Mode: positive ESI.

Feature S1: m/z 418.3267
≤ 15 % at m/z 55.054 [C4H7+]	57.070	60.044	67.054 [C5H7+]	69.069 [C5H9+]	70.064	72.080	79.053	81.069 [C6H9+]	83.084	90.054	91.053 [C7H7+]	93.069 [C7H9+]	95.084 [C7H11+]	103.053	105.069	107.084	109.100	121.100	131.084	221.050	307.999	368.257	386.265	400.316 [C26H42NO2+]	418.322.
> 15 % at m/z 121.064 [C8H9O+]	138.090 [C8H12NO+].
Best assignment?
Ion formula probably C26H44NO3+. A better scan would help confirm this. Retention 7.1 min.

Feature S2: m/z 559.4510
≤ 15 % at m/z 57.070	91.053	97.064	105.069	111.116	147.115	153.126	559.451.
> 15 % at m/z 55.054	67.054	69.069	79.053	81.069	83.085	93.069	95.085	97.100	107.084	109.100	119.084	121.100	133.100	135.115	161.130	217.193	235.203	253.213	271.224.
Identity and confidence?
Ranked ion formulas (unconfirmed): C39H59O2+ 0.49. Fragments with one fitting formula: 111.116 C8H15+, 97.100 C7H13+, 83.085 C6H11+, 69.069 C5H9+, 57.070 C4H9+, 55.054 C4H7+. Retention 7.2 min.

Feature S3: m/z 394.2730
≤ 15 % at m/z 55.054 [C4H7+]	76.021 [C2H6NS+]	83.085 [C6H11+]	91.053 [C7H7+]	97.100 [C7H13+]	110.070	116.069 [C5H10NO2+]	119.084 [C9H11+]	133.100 [C10H13+]	137.131 [C10H17+]	147.115 [C11H15+]	161.131 [C12H17+]	163.147 [C12H19+]	177.162 [C13H21+].
> 15 % at m/z 67.054 [C5H7+]	69.069 [C5H9+]	70.064 [C4H8N+]	79.053 [C6H7+]	81.069 [C6H9+]	93.069 [C7H9+]	95.084 [C7H11+]	107.084 [C8H11+]	109.100 [C8H13+]	121.100 [C9H13+]	122.026 [C3H8NO2S+]	123.115 [C9H15+]	135.115 [C10H15+]	149.131 [C11H17+].
Best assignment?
Ion C23H40NO2S+, likely [M+H]+ of C23H39NO2S; structure open. Class: Prenol lipids. A better scan would help confirm this. Retention 7.2 min.
Possible structures for C23H39NO2S [M+H]+ (probability): S-geranylgeranyl-cysteine, CC(C)=CCCC(C)=CCCC(C)=CCCC(C)=CCSCC(N)C(=O)O (0.46); CC(C)=CCCC(C)=CCC(C=C(C)CCC=C(C)C)SCC(N)C(=O)O (0.05); CC(C)=CCCC(C)=CCCC(C)=CCCC(C)=CCNC(CS)C(=O)O (0.04); something else (0.45)

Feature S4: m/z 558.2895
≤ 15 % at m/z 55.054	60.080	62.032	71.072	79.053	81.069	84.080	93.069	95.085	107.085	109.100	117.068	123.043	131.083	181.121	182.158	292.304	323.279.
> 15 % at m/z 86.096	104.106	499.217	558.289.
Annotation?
Ranked ion formulas (unconfirmed): C27H44NO11+ 0.16. Neutral losses: C3H9N to 499.217. Fragments with one fitting formula: 104.106 C5H14NO+, 86.096 C5H12N+. Often a marker: 104.106 (choline), 86.096 (leucine or isoleucine immonium); isomers are possible. Retention 7.2 min.

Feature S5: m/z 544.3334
≤ 15 % at m/z 55.054	56.049	60.080 [C3H10N+]	66.978	67.054 [C5H7+]	70.064	71.072	81.069 [C6H9+]	91.053	93.069	95.048	95.084	98.983	105.069	131.084	143.838	313.961	481.888	526.323 [C28H49NO6P+].
> 15 % at m/z 86.095 [C5H12N+]	104.106 [C5H14NO+]	124.998 [C2H6O4P+]	184.071 [C5H15NO4P+]	544.333 [C28H51NO7P+ precursor].
Best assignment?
Tentatively the lipid LPC 20:4 (C28H50NO7P, [M+H]+). Retention 7.2 min.

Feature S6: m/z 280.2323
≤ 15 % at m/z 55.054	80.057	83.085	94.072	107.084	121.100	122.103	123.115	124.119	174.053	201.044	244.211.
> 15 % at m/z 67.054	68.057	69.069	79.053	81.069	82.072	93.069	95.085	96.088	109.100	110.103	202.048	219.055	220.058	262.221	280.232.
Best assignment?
The ion is C18H31O2+. Class: Fatty Acyls. What was isolated is the M+1 isotope of that ion. Retention 7.2 min.

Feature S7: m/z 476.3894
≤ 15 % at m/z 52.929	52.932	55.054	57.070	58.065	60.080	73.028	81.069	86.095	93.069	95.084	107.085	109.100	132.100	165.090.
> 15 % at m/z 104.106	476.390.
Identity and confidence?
Ranked ion formulas (unconfirmed): C26H54NO6+ 0.27. Fragments with one fitting formula: 104.106 C5H14NO+, 73.028 C3H5O2+, 60.080 C3H10N+. Often a marker: 104.106 (choline); isomers are possible. Retention 7.2 min.

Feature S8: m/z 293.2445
≤ 15 % at m/z 55.054 [C4H7+]	69.069 [C5H9+]	83.085 [C6H11+]	91.053 [C7H7+]	97.100 [C7H13+]	105.069 [C8H9+]	107.084 [C8H11+]	119.084 [C9H11+]	133.100 [C10H13+]	135.116 [C10H15+]	137.131 [C10H17+]	145.100 [C11H13+]	147.115 [C11H15+]	149.131 [C11H17+]	161.131 [C12H17+]	165.125 [C11H17O+]	179.141 [C12H19O+]	243.208 [C18H27+].
> 15 % at m/z 67.054 [C5H7+]	79.053 [C6H7+]	81.069 [C6H9+]	93.069 [C7H9+]	95.085 [C7H11+]	109.100 [C8H13+]	121.100 [C9H13+]	123.116 [C9H15+]	261.218 [C18H29O+]	293.245 [C19H33O2+ precursor].
Best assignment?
Tentatively the lipid FA 18:3 methyl ester (C19H32O2, [M+H]+). A better scan would help confirm this. Retention 7.2 min.

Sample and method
Species: Mus musculus
Mass spectrometer: Q Exactive
Sample metadata: method: Q Exactive; strain: C57BL/6J; material: feces
Title: Hyperglycemic Gut Antibiotic Resilience
